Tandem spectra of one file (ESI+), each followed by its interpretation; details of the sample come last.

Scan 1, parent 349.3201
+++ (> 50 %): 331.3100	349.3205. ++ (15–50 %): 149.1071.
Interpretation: Tentative composition C22H41N2O+. Estimated probability 0.86. It comes off at 801 s.
Fragment ions: 349.3205: C22H41N2O+ (precursor); 331.3100: C22H39N2+ (loss of H2O); 149.1071: C9H13N2+

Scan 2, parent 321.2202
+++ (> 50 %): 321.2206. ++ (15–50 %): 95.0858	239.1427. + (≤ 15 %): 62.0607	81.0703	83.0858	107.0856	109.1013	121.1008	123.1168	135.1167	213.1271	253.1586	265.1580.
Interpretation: Tentative composition C23H29O+. Another ion of the same compound would help confirm this. Estimated probability 0.69. It comes off at 793 s.
Fragment ions: 321.2206: C23H29O+ (precursor); 265.1580: C19H21O+ (loss of C4H8); 253.1586: C18H21O+ (loss of C5H8); 239.1427: C17H19O+ (loss of C6H10); 213.1271: C15H17O+; 135.1167: C10H15+; 123.1168: C9H15+; 121.1008: C9H13+; 109.1013: C8H13+; 107.0856: C8H11+; 95.0858: C7H11+; 83.0858: C6H11+; 81.0703: C6H9+

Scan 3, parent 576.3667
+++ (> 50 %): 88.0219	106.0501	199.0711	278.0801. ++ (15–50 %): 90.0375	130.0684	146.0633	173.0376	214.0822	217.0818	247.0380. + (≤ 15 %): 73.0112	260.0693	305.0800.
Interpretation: Fragments with one fitting formula: 106.0501 C3H8NO3+. Formula: undetermined. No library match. It comes off at 806 s.

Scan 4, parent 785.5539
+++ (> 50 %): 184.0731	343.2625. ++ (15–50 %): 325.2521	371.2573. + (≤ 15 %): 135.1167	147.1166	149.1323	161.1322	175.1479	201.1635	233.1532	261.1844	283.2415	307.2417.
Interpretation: Fragments with one fitting formula: 161.1322 C12H17+, 149.1323 C11H17+, 147.1166 C11H15+, 135.1167 C10H15+. Formula: undetermined. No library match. It comes off at 798 s.

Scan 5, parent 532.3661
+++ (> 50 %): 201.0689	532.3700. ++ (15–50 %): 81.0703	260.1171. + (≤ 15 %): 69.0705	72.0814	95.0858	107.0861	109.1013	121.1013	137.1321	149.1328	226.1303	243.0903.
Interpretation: C29H50N5O2S+; most likely C29H49N5O2S as [M+H]+. No structure assigned. Estimated probability 0.80. It comes off at 793 s.
Possible structures for C29H49N5O2S [M+H]+ (probability): CC(C)=CCCC(C)=CCCC(C)=CCCC(C)=CCSCC1NC(=O)C(CCCN=C(N)N)NC1=O (in silico): 0.10; other: 0.90
Fragment ions: 532.3700: C29H50N5O2S+ (precursor); 260.1171: C9H18N5O2S+; 243.0903: C9H15N4O2S+; 226.1303: C9H16N5O2+; 149.1328: C11H17+; 137.1321: C10H17+; 121.1013: C9H13+; 109.1013: C8H13+; 107.0861: C8H11+; 95.0858: C7H11+; 81.0703: C6H9+; 72.0814: C4H10N+; 69.0705: C5H9+

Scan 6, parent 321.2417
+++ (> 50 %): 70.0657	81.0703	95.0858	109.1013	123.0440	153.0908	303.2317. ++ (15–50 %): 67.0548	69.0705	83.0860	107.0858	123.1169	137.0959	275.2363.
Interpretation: Neutral losses: H2O to 303.2317, CH2O2 to 275.2363. Fragments with one fitting formula: 137.0959 C9H13O+, 123.1169 C9H15+, 123.0440 C7H7O2+, 109.1013 C8H13+, 107.0858 C8H11+, 95.0858 C7H11+, 83.0860 C6H11+, 81.0703 C6H9+. Formula: undetermined. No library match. It comes off at 801 s.

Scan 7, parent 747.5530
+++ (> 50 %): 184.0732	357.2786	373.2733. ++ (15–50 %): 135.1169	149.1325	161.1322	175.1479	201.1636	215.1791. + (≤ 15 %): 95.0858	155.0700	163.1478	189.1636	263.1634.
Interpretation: Fragments with one fitting formula: 163.1478 C12H19+, 161.1322 C12H17+, 155.0700 C8H11O3+, 149.1325 C11H17+, 135.1169 C10H15+, 95.0858 C7H11+. Candidate ion formulas, none certain: C48H75O6+ (93% of fragment height). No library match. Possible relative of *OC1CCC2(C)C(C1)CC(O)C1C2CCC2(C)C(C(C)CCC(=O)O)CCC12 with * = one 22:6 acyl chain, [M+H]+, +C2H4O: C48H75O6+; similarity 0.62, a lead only. It comes off at 807 s.

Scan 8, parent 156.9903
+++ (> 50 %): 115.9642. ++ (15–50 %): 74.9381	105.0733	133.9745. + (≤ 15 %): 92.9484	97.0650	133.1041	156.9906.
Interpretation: Reads as inorganic or metal-containing ion. Estimated probability 0.80. It comes off at 805 s.

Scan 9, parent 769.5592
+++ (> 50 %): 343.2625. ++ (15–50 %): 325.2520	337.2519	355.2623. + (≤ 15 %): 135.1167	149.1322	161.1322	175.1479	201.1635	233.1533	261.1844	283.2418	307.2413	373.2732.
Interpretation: Fragments with one fitting formula: 161.1322 C12H17+, 149.1322 C11H17+, 135.1167 C10H15+. Formula: undetermined. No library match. It comes off at 799 s.

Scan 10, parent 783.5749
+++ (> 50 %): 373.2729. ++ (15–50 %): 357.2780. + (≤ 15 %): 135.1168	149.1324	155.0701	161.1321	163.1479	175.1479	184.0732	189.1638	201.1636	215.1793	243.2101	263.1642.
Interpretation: Tentative composition C48H79O8+. Estimated probability 0.58. It comes off at 802 s.
Possible structures for C48H78O8 [M+H]+ (probability): CC(CCC(=O)O)C1CCC2C3C(O)CC4CC(OC(=O)CCC(C)C5CCC6C7C(O)CC8CC(O)CCC8(C)C7CC(O)C56C)CCC4(C)C3CCC12C: 0.08; CC(CCC(=O)OC1CCC2(C)C(C1)CC(O)C1C2CC(O)C2(C)C(C(C)CCC(=O)O)CCC12)C1CCC2C3CCC4CC(O)CCC4(C)C3CC(O)C12C: 0.03; other: 0.89
Fragment ions: 373.2729: C24H37O3+; 357.2780: C24H37O2+; 263.1642: C16H23O3+; 243.2101: C18H27+; 215.1793: C16H23+; 201.1636: C15H21+; 189.1638: C14H21+; 175.1479: C13H19+; 163.1479: C12H19+; 161.1321: C12H17+; 155.0701: C8H11O3+; 149.1324: C11H17+; 135.1168: C10H15+

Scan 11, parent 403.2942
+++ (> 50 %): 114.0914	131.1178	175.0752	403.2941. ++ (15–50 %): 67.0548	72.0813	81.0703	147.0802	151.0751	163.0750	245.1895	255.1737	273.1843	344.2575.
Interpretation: Tentative composition C24H39N2O3+. Estimated probability 0.52. It comes off at 794 s.
Fragment ions: 403.2941: C24H39N2O3+ (precursor); 344.2575: C22H34NO2+ (loss of C2H5NO); 273.1843: C18H25O2+; 255.1737: C18H23O+; 245.1895: C17H25O+; 175.0752: C11H11O2+; 163.0750: C10H11O2+; 151.0751: C9H11O2+; 147.0802: C10H11O+; 131.1178: C6H15N2O+; 114.0914: C6H12NO+; 81.0703: C6H9+; 72.0813: C4H10N+; 67.0548: C5H7+

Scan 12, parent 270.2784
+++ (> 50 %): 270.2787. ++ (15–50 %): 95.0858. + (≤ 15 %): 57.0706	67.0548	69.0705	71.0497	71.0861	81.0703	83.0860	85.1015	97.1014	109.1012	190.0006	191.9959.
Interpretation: C17H36NO+; most likely C17H35NO as [M+H]+. No structure assigned. Estimated probability 0.70. It comes off at 802 s.
Possible structures for C17H35NO [M+H]+ (probability): 2-aminoheptadec-3-en-1-ol, CCCCCCCCCCCCCC=CC(N)CO: 0.30; 1-deoxymethyl-3-dehydrosphinganine, CCCCCCCCCCCCCCCC(=O)CN: 0.03; other: 0.67
Fragment ions: 270.2787: C17H36NO+ (precursor); 109.1012: C8H13+; 97.1014: C7H13+; 95.0858: C7H11+; 85.1015: C6H13+; 83.0860: C6H11+; 81.0703: C6H9+; 71.0861: C5H11+; 71.0497: C4H7O+; 69.0705: C5H9+; 67.0548: C5H7+; 57.0706: C4H9+

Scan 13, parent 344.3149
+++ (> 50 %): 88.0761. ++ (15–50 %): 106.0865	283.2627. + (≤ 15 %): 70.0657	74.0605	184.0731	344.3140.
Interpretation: Tentatively N,N-bis(2-hydroxyethyl)hexadecanamide, CCCCCCCCCCCCCCCC(=O)N(CCO)CCO or a related isomer (C20H41NO3, [M+H]+). Estimated probability 0.65. It comes off at 806 s.
Possible structures for C20H41NO3 [M+H]+ (probability): N,N-bis(2-hydroxyethyl)hexadecanamide, CCCCCCCCCCCCCCCC(=O)N(CCO)CCO: 0.65; 2-(2-hydroxyethylamino)ethyl hexadecanoate, CCCCCCCCCCCCCCCC(=O)OCCNCCO (in silico): 0.04; other: 0.31
Fragment ions: 344.3140: C20H42NO3+ (precursor); 283.2627: C18H35O2+ (loss of C2H7NO); 106.0865: C4H12NO2+; 88.0761: C4H10NO+; 70.0657: C4H8N+

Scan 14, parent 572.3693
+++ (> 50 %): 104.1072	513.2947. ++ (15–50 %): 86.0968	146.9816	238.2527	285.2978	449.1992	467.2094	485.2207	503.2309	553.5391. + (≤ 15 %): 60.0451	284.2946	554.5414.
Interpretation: A weak lead: PC 22:2, C30H56NO8P, [M+H-H2O]+. It comes off at 809 s.

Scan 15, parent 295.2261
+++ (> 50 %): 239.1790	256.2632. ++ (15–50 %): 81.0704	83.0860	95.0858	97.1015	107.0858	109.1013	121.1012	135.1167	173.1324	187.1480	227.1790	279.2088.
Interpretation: Composition C18H31O3+; not identified further. Estimated probability 0.99. It comes off at 810 s.
Fragment ions: 227.1790: C17H23+ (loss of CH8O3); 135.1167: C10H15+; 121.1012: C9H13+; 109.1013: C8H13+; 107.0858: C8H11+; 97.1015: C7H13+; 95.0858: C7H11+; 83.0860: C6H11+; 81.0704: C6H9+

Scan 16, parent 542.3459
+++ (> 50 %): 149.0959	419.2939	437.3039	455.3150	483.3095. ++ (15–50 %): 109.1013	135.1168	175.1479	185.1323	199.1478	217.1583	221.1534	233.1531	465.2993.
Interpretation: Candidate ion formulas, none certain: C32H48NO6+ (96% of fragment height). Assuming C32H48NO6+: assigned ions: 483.3095 C30H43O5+, 465.2993 C30H41O4+, 455.3150 C29H43O4+, 437.3039 C29H41O3+, 419.2939 C29H39O2+, 233.1531 C15H21O2+, 221.1534 C14H21O2+, 217.1583 C15H21O+, 199.1478 C15H19+, 185.1323 C14H17+, 175.1479 C13H19+, 149.0959 C10H13O+, 135.1168 C10H15+, 109.1013 C8H13+. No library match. It comes off at 794 s.

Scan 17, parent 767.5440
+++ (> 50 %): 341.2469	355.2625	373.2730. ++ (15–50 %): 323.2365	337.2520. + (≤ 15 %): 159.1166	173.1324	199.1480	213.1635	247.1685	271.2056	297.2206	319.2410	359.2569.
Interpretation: Fragments with one fitting formula: 173.1324 C13H17+, 159.1166 C12H15+. Formula: undetermined. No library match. It comes off at 809 s.

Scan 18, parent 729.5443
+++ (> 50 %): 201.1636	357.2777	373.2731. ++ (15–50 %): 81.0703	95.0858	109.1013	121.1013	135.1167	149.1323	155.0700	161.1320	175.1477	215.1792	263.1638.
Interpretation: Candidate ion formulas, none certain: C48H73O5+ (100% of fragment height). If right, neutral C48H72O5, [M+H]+. Assuming C48H73O5+: assigned ions: 373.2731 C24H37O3+, 357.2777 C24H37O2+, 263.1638 C16H23O3+, 215.1792 C16H23+, 201.1636 C15H21+, 175.1477 C13H19+, 161.1320 C12H17+, 155.0700 C8H11O3+, 149.1323 C11H17+, 135.1167 C10H15+, 121.1013 C9H13+, 109.1013 C8H13+, 95.0858 C7H11+, 81.0703 C6H9+. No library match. It comes off at 801 s.

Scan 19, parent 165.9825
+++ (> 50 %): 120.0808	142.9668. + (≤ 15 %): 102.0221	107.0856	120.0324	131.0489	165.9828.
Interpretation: Probably not a sample metabolite as such: chromium adduct ion, CrC4H6N2O2+. Estimated probability 0.56. It comes off at 796 s.

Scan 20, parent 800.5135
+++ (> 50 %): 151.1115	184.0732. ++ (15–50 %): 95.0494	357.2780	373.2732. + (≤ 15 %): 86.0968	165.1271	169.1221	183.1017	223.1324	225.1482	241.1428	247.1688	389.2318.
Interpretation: Fragments with one fitting formula: 169.1221 C10H17O2+, 165.1271 C11H17O+, 151.1115 C10H15O+, 95.0494 C6H7O+, 86.0968 C5H12N+. Formula: undetermined. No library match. It comes off at 809 s.

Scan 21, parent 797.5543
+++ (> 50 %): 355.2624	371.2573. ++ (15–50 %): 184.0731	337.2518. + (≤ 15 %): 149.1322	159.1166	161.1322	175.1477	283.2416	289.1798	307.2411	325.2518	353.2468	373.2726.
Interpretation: Fragments with one fitting formula: 161.1322 C12H17+, 159.1166 C12H15+, 149.1322 C11H17+. Formula: undetermined. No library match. It comes off at 799 s.

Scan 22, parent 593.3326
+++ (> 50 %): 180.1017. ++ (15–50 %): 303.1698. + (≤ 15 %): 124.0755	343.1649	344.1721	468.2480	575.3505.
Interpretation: Tentatively Urobilinogen, CCC1=C(C)C(Cc2[nH]c(Cc3[nH]c(CC4NC(=O)C(C)=C4CC)c(C)c3CCC(=O)O)c(CCC(=O)O)c2C)NC1=O (C33H44N4O6, [M+H]+). Estimated probability 0.69. It comes off at 791 s.
Possible structures for C33H44N4O6 [M+H]+ (probability): Urobilinogen, CCC1=C(C)C(Cc2[nH]c(Cc3[nH]c(CC4NC(=O)C(C)=C4CC)c(C)c3CCC(=O)O)c(CCC(=O)O)c2C)NC1=O: 0.69; CCC1=C(C)C(Cc2[nH]c(Cc3[nH]c(CC4NC(=O)C(CC)=C4C)c(C)c3CCC(=O)O)c(CCC(=O)O)c2C)NC1=O: 0.06; other: 0.25
Fragment ions: 468.2480: C26H34N3O5+; 343.1649: C19H23N2O4+; 303.1698: C17H23N2O3+; 180.1017: C10H14NO2+; 124.0755: C7H10NO+

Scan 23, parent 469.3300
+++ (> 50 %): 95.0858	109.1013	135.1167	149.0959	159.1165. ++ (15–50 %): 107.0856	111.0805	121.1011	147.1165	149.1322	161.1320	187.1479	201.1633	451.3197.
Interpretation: Neutral losses: H2O to 451.3197. Fragments with one fitting formula: 161.1320 C12H17+, 159.1165 C12H15+, 149.1322 C11H17+, 149.0959 C10H13O+, 147.1165 C11H15+, 135.1167 C10H15+, 121.1011 C9H13+, 111.0805 C7H11O+, 109.1013 C8H13+, 107.0856 C8H11+, 95.0858 C7H11+. Formula: undetermined. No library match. It comes off at 794 s.

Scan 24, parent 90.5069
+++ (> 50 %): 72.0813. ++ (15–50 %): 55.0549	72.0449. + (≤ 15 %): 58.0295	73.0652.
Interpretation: Formula: undetermined. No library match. It comes off at 802 s.

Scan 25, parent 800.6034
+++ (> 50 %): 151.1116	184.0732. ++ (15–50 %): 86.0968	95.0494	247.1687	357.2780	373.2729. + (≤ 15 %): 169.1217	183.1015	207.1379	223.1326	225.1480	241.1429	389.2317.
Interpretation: Fragments with one fitting formula: 151.1116 C10H15O+, 95.0494 C6H7O+, 86.0968 C5H12N+. Formula: undetermined. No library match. It comes off at 808 s.

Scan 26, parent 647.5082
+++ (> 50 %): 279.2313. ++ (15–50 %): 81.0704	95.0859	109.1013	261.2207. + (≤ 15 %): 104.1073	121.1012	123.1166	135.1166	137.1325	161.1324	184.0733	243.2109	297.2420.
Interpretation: Candidate ion formulas, none certain: C36H71O9+ (73% of fragment height). If right, neutral C36H70O9, [M+H]+. Assuming C36H71O9+: peaks explained: 297.2420 C18H33O3+, 279.2313 C18H31O2+, 261.2207 C18H29O+, 243.2109 C18H27+, 161.1324 C12H17+, 137.1325 C10H17+, 135.1166 C10H15+, 123.1166 C9H15+, 121.1012 C9H13+, 109.1013 C8H13+, 95.0859 C7H11+, 81.0704 C6H9+. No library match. It comes off at 807 s.

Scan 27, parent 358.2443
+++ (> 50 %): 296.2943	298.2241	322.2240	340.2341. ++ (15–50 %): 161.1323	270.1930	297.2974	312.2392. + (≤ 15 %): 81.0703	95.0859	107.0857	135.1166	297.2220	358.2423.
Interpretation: Neutral losses: H2O to 340.2341, 2 H2O to 322.2240, CH2O2 to 312.2392, C2H4O2 to 298.2241. Fragments with one fitting formula: 135.1166 C10H15+, 107.0857 C8H11+, 95.0859 C7H11+, 81.0703 C6H9+. Formula: undetermined. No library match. It comes off at 799 s.

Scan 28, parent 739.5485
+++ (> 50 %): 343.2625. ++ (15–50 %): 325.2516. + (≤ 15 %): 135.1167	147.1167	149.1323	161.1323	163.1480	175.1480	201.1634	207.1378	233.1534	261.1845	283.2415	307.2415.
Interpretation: Candidate ion formulas, none certain: C46H75O7+ (93% of fragment height). If right, neutral C46H74O7, [M+H]+. Assuming C46H75O7+: main product ions: 343.2625 C23H35O2+, 325.2516 C23H33O+, 307.2415 C23H31+, 283.2415 C21H31+, 261.1845 C17H25O2+, 233.1534 C15H21O2+, 207.1378 C13H19O2+, 201.1634 C15H21+, 175.1480 C13H19+, 163.1480 C12H19+, 161.1323 C12H17+, 149.1323 C11H17+, 147.1167 C11H15+, 135.1167 C10H15+. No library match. It comes off at 799 s.

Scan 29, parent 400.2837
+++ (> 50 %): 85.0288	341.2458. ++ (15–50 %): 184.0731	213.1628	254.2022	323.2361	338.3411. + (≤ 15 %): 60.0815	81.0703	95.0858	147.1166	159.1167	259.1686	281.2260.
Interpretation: Tentative composition C25H38NO3+. Another ion of the same compound would help confirm this. Estimated probability 0.89. It comes off at 805 s.
Fragment ions: 323.2361: C23H31O+ (loss of C2H7NO2); 281.2260: C21H29+; 259.1686: C17H23O2+; 254.2022: C19H26+•; 213.1628: C16H21+; 159.1167: C12H15+; 147.1166: C11H15+; 95.0858: C7H11+; 85.0288: C4H5O2+; 81.0703: C6H9+; 60.0815: C3H10N+

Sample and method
Organism: Mus musculus
Treatment: high-fat diet
Study: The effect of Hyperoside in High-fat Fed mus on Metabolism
